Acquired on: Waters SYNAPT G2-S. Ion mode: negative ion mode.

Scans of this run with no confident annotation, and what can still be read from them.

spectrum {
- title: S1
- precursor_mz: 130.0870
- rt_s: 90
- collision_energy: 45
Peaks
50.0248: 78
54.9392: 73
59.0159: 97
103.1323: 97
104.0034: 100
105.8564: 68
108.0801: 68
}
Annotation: Best ion formula, uncertain: C6H12NO2-. Much of the strong signal is not assigned to this ion.

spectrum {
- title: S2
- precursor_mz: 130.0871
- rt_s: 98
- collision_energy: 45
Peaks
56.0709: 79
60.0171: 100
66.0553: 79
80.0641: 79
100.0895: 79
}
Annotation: Best ion formula, uncertain: C6H12NO2-.

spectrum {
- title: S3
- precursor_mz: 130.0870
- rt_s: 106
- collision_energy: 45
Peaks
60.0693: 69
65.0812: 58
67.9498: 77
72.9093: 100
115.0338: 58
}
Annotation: Best ion formula, uncertain: C6H12NO2-. Much of the strong signal is not assigned to this ion.

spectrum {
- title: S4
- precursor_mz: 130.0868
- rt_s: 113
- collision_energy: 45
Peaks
57.0207: 94
62.8980: 99
63.9654: 79
91.0753: 100 = C4H11O2- loss of C2HN
}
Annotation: Best ion formula, uncertain: C6H12NO2-. Estimated probability 0.64.
Ranked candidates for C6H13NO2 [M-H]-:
- Leucine, CC(C)CC(N)C(=O)O, p=14%
- something else, p=86%

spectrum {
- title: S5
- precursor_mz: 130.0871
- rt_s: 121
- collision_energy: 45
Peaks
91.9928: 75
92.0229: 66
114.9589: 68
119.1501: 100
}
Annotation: Composition C6H12NO2-; not identified further. Much of the strong signal is not assigned to this ion.

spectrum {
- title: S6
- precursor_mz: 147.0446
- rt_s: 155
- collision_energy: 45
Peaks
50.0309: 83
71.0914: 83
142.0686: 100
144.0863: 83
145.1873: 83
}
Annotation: Best ion formula, uncertain: C9H7O2-. Much of the strong signal is not assigned to this ion.

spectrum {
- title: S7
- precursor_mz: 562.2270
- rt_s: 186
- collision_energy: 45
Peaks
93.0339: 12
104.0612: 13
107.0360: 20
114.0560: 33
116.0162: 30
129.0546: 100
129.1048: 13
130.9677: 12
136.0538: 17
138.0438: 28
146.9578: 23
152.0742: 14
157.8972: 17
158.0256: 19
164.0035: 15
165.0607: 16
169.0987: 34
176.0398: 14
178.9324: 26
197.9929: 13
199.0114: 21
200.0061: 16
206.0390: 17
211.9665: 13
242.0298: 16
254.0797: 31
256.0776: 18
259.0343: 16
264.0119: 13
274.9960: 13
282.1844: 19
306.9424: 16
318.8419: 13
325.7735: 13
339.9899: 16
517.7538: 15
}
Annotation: Low-mass fragments fit 129.1048 C6H13N2O-.

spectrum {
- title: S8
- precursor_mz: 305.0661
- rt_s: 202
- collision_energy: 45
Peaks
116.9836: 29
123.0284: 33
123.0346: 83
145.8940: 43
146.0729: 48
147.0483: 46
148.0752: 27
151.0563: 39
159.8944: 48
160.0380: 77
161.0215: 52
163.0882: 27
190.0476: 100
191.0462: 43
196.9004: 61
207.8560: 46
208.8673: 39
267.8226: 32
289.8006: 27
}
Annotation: Best ion formula, uncertain: C15H13O7-. This scan alone may not settle the call. Much of the strong signal is not assigned to this ion.

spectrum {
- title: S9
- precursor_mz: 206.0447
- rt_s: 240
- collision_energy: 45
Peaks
91.0190: 13
108.0472: 12
118.0302: 75 = C7H4NO- loss of C3H4O3
119.0340: 24
131.0375: 10
131.0415: 36
132.0456: 23 = C8H6NO- loss of C2H2O3
134.0620: 17 = C8H8NO- loss of C2O3
138.1418: 12
146.0246: 21
147.0330: 28
149.1292: 13
158.0234: 25
160.0397: 100 = C9H6NO2- loss of CH2O2
161.0421: 14
}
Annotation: Best ion formula, uncertain: C10H8NO4-. Estimated probability 0.64.

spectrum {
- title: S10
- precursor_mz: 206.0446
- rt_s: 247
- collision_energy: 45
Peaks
61.9155: 7
64.9988: 4
70.0108: 3
77.0767: 4
90.0351: 3
99.1146: 3
102.8544: 4
104.0516: 4
106.0289: 5 = C6H4NO- loss of C4H4O3
118.0298: 100 = C7H4NO- loss of C3H4O3
119.0317: 4
120.8588: 4
122.1073: 4
130.8255: 3
132.0452: 7 = C8H6NO- loss of C2H2O3
133.0487: 15
134.0560: 4
135.0623: 4
137.9940: 3
144.0448: 5 = C9H6NO- loss of CH2O3
147.0319: 37
157.1290: 6
158.9891: 4
160.0367: 15
164.8192: 7
169.0646: 4
172.1871: 3
190.0100: 4
193.8817: 3
194.2471: 3
204.0950: 6
}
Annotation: Best ion formula, uncertain: C10H8NO4-. The call may need more than this one scan. Estimated probability 0.65.

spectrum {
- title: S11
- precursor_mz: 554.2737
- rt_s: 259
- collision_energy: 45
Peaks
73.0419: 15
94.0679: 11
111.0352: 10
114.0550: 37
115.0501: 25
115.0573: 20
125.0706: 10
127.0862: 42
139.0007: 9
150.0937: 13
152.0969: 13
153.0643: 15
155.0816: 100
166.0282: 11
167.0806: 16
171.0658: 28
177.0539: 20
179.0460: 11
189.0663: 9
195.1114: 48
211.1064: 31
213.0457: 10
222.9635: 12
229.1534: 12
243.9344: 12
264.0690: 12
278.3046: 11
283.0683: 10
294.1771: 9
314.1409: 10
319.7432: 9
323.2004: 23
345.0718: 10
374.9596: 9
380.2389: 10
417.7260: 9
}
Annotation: Low-mass fragments fit 115.0501 C4H7N2O2-, 73.0419 C2H5N2O-.

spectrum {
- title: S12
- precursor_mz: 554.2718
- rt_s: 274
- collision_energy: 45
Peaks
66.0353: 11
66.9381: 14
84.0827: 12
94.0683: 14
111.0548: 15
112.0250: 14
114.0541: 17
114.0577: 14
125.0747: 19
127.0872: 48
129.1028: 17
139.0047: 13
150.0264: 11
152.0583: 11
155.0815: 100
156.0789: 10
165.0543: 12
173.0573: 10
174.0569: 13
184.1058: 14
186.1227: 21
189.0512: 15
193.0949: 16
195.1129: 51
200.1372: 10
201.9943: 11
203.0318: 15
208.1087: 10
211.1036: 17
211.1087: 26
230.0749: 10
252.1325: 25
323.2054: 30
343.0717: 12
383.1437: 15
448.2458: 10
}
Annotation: Low-mass fragments fit 84.0827 C5H10N-, 66.0353 C4H4N-.

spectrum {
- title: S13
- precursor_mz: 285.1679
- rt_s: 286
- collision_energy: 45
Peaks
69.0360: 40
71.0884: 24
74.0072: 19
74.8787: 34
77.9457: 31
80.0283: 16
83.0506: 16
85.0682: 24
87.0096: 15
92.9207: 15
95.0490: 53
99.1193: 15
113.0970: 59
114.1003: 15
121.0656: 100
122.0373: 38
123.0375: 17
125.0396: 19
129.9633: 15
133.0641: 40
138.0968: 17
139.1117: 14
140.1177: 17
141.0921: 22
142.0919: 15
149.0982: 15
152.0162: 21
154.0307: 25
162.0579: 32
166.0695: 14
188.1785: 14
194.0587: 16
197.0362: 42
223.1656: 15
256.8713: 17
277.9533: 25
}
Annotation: Losses from the precursor: C6H10O4 to 139.1117. Low-mass fragments fit 99.1193 C7H15-, 69.0360 C4H5O-.

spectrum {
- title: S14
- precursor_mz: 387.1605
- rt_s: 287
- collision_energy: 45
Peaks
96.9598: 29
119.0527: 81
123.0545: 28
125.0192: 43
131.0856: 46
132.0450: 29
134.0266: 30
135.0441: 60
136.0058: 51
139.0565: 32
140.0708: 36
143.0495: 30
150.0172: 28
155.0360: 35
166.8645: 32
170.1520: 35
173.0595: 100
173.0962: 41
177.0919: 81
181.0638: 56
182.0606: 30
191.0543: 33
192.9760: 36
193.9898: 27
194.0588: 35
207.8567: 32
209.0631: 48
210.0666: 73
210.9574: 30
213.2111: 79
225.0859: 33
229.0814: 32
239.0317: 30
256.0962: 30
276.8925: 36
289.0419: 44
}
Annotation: Tentative formulas, best first: C17H27N2O6S- (78% of fragment height).

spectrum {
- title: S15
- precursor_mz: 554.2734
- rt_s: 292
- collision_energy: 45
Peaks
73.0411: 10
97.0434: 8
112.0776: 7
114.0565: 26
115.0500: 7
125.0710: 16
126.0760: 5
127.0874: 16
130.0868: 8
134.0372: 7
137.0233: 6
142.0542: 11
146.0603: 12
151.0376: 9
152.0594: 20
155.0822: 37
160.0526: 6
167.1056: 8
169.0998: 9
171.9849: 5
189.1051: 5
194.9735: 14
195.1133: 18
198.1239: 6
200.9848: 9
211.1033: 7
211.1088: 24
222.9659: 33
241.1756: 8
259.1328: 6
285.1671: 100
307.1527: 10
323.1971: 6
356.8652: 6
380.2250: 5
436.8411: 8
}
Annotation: Low-mass fragments fit 115.0500 C4H7N2O2-, 114.0565 C5H8NO2-, 73.0411 C2H5N2O-.

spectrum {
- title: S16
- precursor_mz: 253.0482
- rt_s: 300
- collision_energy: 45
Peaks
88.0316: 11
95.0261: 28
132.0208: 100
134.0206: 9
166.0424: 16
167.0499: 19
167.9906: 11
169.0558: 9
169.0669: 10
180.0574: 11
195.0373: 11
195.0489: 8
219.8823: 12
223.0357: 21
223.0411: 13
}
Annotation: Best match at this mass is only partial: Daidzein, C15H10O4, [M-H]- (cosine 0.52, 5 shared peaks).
